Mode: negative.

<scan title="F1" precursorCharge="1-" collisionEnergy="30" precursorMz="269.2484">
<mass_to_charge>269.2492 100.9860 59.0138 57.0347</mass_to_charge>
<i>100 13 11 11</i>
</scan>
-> The ion is C17H33O2-. May be an in-source fragment. The spectrum may be mixed. Eluted at 684 s.
Peak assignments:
  m/z 269.2492 C17H33O2- (precursor)
  m/z 59.0138 C2H3O2-
  m/z 57.0347 C3H5O-

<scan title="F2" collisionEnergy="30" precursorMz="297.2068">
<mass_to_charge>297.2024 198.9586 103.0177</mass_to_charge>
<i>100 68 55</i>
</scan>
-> Tentative composition C17H29O4-. This ion alone may not settle the call. The spectrum may be mixed. Eluted at 747 s.

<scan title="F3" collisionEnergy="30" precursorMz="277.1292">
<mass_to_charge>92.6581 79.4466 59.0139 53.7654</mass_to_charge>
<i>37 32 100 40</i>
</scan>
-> The ion is C12H21O7-. This scan alone may not settle the call. The spectrum may be mixed. Eluted at 853 s.

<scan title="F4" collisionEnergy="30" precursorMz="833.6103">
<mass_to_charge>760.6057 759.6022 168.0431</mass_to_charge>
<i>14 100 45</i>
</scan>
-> Tentative composition C45H87NO10P-. What was isolated is the M+1 isotope of that ion. The spectrum may be mixed. Eluted at 856 s.

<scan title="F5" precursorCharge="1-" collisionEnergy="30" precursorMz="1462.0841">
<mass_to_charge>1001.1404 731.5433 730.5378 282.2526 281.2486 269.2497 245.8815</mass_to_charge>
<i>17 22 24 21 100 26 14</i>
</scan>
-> The ion is C80H155N2O16P2-. This ion alone may not settle the call. Eluted at 901 s.

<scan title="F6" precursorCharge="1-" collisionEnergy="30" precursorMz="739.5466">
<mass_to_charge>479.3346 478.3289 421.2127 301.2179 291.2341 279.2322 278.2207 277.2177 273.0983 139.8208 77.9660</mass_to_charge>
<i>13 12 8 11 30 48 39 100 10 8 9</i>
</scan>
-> Tentative composition C42H77NO7P-. Eluted at 928 s.

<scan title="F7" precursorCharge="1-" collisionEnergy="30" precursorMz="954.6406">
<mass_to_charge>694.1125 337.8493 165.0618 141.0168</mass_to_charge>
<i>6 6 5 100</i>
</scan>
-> Tentative composition C52H93NO12P-. This ion alone may not settle the call. Some main peaks are unassigned, so the spectrum may be mixed. Eluted at 938 s.

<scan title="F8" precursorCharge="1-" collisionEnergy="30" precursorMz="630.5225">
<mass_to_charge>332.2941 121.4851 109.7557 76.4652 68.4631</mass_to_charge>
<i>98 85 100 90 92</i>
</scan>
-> Tentative composition C36H73NO5P-. This ion alone may not settle the call. Some main peaks are unassigned, so the spectrum may be mixed. The spectrum may be mixed. Eluted at 957 s.

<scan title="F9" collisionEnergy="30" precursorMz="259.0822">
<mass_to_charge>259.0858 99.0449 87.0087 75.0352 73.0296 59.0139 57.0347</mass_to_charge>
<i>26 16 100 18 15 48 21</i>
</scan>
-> No confident match or formula. The spectrum may be mixed. Eluted at 957 s.

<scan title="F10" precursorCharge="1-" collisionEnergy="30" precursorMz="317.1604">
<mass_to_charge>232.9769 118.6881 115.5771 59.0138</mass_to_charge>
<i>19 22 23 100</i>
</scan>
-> The ion is C15H25O7-. This scan alone may not settle the call. Eluted at 987 s.
Peak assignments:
  m/z 59.0138 C2H3O2-

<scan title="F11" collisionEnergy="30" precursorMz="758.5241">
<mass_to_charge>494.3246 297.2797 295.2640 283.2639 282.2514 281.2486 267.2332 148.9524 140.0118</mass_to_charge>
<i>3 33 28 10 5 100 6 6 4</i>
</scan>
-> Formula candidates: C41H78NO7P2- (92% of fragment height). Top candidate: [M-H]- of C41H79NO7P2. If C41H78NO7P2-: main product ions: 297.2797 C19H37O2-, 295.2640 C19H35O2-, 283.2639 C18H35O2-, 281.2486 C18H33O2-, 267.2332 C17H31O2-, 140.0118 C2H7NO4P-. The spectrum may be mixed. Eluted at 995 s.

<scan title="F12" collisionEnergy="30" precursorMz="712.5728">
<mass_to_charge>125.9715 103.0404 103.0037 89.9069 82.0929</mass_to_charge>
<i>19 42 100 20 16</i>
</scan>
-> Formula candidates: C41H78NO8- (56% of fragment height). If C41H78NO8-: peaks explained: 103.0404 C4H7O3-, 103.0037 C3H3O4-. Eluted at 996 s.

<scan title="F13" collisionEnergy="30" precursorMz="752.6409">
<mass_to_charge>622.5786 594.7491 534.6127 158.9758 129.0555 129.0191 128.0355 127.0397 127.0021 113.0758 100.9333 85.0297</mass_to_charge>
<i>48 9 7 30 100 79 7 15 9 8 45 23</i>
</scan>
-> Tentative composition C45H86NO7-. This ion alone may not settle the call. Eluted at 1034 s.
Peak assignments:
  m/z 622.5786 C39H76NO4-
  m/z 129.0555 C6H9O3-
  m/z 129.0191 C5H5O4-
  m/z 128.0355 C5H6NO3-
  m/z 127.0397 C6H7O3-
  m/z 85.0297 C4H5O2-

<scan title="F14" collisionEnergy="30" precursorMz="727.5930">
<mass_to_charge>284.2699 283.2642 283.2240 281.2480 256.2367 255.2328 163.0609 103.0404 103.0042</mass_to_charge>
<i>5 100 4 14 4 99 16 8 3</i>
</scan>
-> Not annotated. Eluted at 1036 s.

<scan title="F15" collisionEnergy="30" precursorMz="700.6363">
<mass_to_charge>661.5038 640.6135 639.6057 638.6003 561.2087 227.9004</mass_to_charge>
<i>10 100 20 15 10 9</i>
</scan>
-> Formula candidates: C44H82N3O3- (66% of fragment height). The spectrum may be mixed. Eluted at 1069 s.

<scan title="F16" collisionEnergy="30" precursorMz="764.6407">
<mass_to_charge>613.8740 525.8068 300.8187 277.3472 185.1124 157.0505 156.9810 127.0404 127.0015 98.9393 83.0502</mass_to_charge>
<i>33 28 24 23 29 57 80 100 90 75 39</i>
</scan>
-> Unassigned. The spectrum may be mixed. Eluted at 1069 s.

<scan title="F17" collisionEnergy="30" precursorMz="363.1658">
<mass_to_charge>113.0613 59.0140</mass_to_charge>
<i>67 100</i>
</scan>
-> The ion is C16H27O9-. The spectrum may be mixed. Eluted at 1085 s.
Peak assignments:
  m/z 113.0613 C6H9O2-
  m/z 59.0140 C2H3O2-

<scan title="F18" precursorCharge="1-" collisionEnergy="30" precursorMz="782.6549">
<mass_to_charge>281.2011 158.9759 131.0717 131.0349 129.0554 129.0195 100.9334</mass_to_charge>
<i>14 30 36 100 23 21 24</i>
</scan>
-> Unknown. Eluted at 1100 s.

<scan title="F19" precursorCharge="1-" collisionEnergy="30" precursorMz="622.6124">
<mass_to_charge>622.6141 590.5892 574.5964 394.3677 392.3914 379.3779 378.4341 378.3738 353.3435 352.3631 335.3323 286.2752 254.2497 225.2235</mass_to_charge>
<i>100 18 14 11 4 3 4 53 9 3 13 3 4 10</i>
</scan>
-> Tentative composition C40H80NO3-. This ion alone may not settle the call. Eluted at 1121 s.
Peak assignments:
  m/z 622.6141 C40H80NO3- (precursor)
  m/z 590.5892 C39H76NO2- (CH4O lost)
  m/z 378.3738 C25H48NO-
  m/z 353.3435 C23H45O2-
  m/z 335.3323 C23H43O-
  m/z 286.2752 C17H36NO2-
  m/z 254.2497 C16H32NO-

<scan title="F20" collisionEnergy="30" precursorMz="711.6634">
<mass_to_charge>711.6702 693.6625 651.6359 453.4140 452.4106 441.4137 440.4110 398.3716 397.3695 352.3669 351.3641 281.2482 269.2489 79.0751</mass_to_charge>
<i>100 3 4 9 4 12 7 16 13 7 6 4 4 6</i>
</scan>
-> Unknown. Eluted at 1151 s.

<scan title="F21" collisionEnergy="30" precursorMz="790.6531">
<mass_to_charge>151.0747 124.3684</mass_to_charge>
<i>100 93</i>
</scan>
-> Tentative composition C46H89NNaO7-. This ion alone may not settle the call. Eluted at 1152 s.
Peak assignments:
  m/z 151.0747 C7H12NaO2-

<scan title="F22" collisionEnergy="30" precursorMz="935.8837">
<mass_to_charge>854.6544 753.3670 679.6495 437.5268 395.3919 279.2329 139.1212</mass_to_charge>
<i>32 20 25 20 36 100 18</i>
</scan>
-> Tentative composition C59H116NO6-. What was isolated is the M+1 isotope of that ion. The spectrum may be mixed. Eluted at 1152 s.

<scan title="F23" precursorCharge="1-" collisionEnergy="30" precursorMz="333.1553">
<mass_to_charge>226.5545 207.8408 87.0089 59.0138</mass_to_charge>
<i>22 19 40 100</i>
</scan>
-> The ion is C15H25O8-. Eluted at 1153 s.
Peak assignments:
  m/z 87.0089 C3H3O3-
  m/z 59.0138 C2H3O2-

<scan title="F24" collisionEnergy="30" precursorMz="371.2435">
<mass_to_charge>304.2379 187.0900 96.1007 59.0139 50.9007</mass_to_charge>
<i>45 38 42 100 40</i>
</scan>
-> Tentative composition C20H35O6-. The spectrum may be mixed. Eluted at 1216 s.

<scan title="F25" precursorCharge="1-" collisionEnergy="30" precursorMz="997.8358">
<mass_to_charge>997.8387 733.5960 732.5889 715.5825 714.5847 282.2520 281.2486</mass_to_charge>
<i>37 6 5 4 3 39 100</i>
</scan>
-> [M-H]- of C59H116NO8P; a weak lead is CCCCCCC=CCCCCCCCCCC(=O)OC(COCCCCCCCCCCCCCCCCCCCCCC)COP(=O)(O)OCCNC(=O)CCCCCCCCCCCCC or something close to it. Likely class: Glycerophospholipids. What was isolated is the M+1 isotope of that ion. Eluted at 1229 s.

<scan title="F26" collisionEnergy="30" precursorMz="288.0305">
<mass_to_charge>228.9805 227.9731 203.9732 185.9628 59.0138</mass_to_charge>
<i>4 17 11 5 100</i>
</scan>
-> Formula candidates: C11H12Cl2N3O2- (91% of fragment height). The spectrum may be mixed. Eluted at 1252 s.

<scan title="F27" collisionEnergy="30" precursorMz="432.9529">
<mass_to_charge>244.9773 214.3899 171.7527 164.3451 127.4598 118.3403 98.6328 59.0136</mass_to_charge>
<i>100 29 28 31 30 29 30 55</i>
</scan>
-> Reads as inorganic or metal-containing ion. This scan alone may not settle the call. Eluted at 1424 s.

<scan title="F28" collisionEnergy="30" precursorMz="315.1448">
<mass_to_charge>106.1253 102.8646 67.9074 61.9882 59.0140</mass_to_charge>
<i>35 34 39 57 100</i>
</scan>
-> Tentative composition C15H23O7-. This scan alone may not settle the call. Some main peaks are unassigned, so the spectrum may be mixed. The spectrum may be mixed. Eluted at 1575 s.

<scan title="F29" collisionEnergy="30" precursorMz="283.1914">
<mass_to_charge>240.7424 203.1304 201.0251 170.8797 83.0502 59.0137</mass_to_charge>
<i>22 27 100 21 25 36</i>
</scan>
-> Tentative composition C16H27O4-. The call may need more than this one scan. The spectrum may be mixed. Eluted at 1615 s.

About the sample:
Species: Caenorhabditis elegans
Acquired on: Thermo Orbitrap ID-X Tribrid
Genotype: wild type
Medium: NGM plates with OP50, 51 mM NaCl
Time: day 1 adult
Material: whole worms (day 1 adults)
Method: negative mode lipidomics, C18
Sample: sample source: C.Elegans tissue
Project: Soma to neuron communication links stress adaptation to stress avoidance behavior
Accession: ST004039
